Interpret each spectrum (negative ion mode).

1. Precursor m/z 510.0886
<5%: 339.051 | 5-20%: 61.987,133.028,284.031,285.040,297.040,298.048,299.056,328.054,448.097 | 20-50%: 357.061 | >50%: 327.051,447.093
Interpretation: Tentative composition C21H20NO14-. Collision energy 27.5.

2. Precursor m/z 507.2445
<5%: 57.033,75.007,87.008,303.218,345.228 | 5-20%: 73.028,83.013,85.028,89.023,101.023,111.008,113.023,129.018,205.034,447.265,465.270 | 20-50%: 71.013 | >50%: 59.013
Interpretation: Tentative composition C23H39O12-. This spectrum alone may not be enough to confirm it. Collision energy 27.5.

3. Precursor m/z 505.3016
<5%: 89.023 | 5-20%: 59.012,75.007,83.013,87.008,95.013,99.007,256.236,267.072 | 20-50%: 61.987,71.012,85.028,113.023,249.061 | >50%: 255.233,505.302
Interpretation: Tentative composition C25H45O10-. This spectrum alone may not be enough to confirm it. Collision energy 27.5.

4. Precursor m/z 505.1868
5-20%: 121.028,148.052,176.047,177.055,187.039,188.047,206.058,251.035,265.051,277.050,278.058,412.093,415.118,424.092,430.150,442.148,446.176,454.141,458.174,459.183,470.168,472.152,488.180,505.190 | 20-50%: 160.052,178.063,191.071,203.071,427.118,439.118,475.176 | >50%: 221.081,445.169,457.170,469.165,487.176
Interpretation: Losses from the precursor: CH2O2 to 459.183. No confident formula. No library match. Collision energy 27.5.

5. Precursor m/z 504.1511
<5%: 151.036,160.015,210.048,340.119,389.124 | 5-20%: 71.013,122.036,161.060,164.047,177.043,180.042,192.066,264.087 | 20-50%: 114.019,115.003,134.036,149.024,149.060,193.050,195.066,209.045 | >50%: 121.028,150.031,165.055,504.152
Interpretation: Small ions: 150.031 C6H4N3O2-, 122.036 C5H4N3O-. No confident formula. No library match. Collision energy 27.5.

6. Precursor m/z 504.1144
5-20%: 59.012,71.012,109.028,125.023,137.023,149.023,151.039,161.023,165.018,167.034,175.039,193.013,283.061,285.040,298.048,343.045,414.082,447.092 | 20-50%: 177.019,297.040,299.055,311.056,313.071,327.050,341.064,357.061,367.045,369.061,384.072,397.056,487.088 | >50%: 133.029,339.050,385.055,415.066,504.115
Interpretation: Tentative composition C23H22NO12-. Collision energy 27.5.

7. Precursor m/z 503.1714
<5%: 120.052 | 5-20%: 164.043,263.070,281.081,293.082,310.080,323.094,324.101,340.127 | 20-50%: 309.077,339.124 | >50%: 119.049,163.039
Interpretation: No confident formula. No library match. Collision energy 27.5.

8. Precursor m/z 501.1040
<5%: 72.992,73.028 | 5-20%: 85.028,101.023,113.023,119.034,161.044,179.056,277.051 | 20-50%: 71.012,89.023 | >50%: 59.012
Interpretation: Tentative composition C17H21N6O10S-. Collision energy 27.5.
Annotated peaks: 113.023 C3H3N3O2-• | 179.056 C6H11O6- | 277.051 C9H13N2O6S-

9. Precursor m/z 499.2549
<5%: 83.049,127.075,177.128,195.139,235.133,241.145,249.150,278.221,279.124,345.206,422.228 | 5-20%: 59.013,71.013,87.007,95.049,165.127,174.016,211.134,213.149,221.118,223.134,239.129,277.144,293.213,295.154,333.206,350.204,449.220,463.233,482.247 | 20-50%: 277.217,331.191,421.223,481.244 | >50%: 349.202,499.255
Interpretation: Tentative composition C25H39O10-. Collision energy 27.5.
Annotated peaks: 177.128 C12H17O- | 195.139 C12H19O2- | 211.134 C12H19O3- | 213.149 C12H21O3- | 223.134 C13H19O3- | 239.129 C13H19O4- | 241.145 C13H21O4- | 249.150 C15H21O3- | 277.217 C18H29O2- | 279.124 C15H19O5- | 293.213 C18H29O3- | 331.191 C20H27O4- | 349.202 C20H29O5- | 421.223 C23H33O7- loss of C2H6O3 | 449.220 C24H33O8- loss of CH6O2 | 499.255 C25H39O10- (precursor)

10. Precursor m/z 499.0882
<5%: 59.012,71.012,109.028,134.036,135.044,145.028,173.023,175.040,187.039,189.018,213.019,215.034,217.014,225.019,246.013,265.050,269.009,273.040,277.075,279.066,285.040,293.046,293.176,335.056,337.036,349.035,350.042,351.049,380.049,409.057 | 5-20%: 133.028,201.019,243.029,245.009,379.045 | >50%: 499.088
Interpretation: Ion C24H19O12-, likely [M-H]- of C24H20O12; structure open. Collision energy 27.5.

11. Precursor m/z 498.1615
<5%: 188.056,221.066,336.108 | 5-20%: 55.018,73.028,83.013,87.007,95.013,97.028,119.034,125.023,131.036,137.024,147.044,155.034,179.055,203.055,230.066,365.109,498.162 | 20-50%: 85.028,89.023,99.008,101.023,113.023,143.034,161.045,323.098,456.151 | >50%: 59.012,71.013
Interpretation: Ion C22H28NO12-, likely [M-H]- of C22H29NO12; structure open. Collision energy 27.5.

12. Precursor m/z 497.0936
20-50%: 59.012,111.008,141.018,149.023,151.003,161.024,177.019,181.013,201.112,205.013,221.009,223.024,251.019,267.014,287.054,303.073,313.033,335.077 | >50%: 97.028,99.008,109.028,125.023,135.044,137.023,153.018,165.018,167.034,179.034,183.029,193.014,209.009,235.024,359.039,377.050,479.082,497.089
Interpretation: No confident formula. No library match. Collision energy 27.5.

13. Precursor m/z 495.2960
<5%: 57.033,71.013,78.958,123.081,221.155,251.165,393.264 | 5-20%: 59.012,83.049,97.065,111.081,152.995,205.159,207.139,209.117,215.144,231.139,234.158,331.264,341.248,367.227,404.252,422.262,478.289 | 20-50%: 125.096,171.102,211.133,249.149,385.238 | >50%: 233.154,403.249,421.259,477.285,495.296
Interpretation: The ion is C27H43O8-. Collision energy 27.5.

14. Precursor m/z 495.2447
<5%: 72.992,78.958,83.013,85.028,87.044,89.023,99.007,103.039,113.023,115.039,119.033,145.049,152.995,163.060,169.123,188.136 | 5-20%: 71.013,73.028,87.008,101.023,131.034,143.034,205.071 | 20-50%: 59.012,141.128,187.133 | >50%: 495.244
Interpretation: Tentative composition C22H39O12-. This spectrum alone may not be enough to confirm it. Collision energy 27.5.

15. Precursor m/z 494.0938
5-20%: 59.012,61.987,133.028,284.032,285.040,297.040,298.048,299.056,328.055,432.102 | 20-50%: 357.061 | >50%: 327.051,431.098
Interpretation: The ion is C21H20NO13-. Collision energy 27.5.

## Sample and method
Species named by the depositors: Passiflora edulis
Acquired on: Q Exactive
Data set: Reference metabolome of Passiflora edulis, several tissues, redundant spectra removed
